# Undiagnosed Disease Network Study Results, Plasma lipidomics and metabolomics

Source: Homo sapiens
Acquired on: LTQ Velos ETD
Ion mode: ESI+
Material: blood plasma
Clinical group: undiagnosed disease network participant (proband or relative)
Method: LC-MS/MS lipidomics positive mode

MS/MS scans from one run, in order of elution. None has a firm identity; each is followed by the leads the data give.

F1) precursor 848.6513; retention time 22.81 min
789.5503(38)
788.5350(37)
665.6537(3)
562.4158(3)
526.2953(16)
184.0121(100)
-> Ion formula probably C50H91NO7P+. This scan alone may not settle the call.

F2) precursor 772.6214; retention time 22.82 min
713.5809(5)
712.5092(16)
631.5079(12) (C36H72O6P+)
508.3484(2)
504.3356(9)
184.0014(100) (C3H7NO6P+)
-> Ion formula probably C44H87NO7P+. Class: Glycerophospholipids. Estimated probability 0.68.

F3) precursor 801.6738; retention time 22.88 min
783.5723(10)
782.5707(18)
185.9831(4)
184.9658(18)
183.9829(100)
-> Ion formula probably C46H92N2O6P+. The selected precursor is its M+2 isotope peak.

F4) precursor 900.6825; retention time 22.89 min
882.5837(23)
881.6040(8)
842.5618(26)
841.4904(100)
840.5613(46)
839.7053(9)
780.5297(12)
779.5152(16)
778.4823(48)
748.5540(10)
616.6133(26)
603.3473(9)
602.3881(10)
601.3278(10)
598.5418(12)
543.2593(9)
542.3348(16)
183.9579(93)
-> Ion formula probably C54H95NO7P+. This scan alone may not settle the call. Some main peaks are unassigned, so the spectrum may be mixed.

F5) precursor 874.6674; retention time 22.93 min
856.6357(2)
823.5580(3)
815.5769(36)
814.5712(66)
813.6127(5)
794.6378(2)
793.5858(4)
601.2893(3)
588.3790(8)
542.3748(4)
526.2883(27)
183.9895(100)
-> Ion formula probably C52H93NO7P+. This scan alone may not settle the call.

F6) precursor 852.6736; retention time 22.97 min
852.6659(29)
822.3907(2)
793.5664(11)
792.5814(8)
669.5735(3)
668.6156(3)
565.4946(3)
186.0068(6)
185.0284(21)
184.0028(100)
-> Tentatively the lipid PC 42:3 (C50H94NO8P, [M+H-H2O]+). The selected precursor is its M+2 isotope peak. Estimated probability 0.58.

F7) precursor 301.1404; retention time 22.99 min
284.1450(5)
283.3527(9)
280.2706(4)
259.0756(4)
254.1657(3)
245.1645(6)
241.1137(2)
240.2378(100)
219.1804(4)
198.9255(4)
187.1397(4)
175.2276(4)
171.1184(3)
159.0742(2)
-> Composition C16H22NaO4+; not identified further. Another ion of the same compound would help confirm this. Some main peaks are unassigned, so the spectrum may be mixed.

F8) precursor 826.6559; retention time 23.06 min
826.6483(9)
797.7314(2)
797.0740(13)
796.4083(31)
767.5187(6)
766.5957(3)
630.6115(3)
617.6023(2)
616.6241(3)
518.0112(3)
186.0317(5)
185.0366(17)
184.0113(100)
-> Ion formula probably C48H91NO7P+. The selected precursor is its M+2 isotope peak.
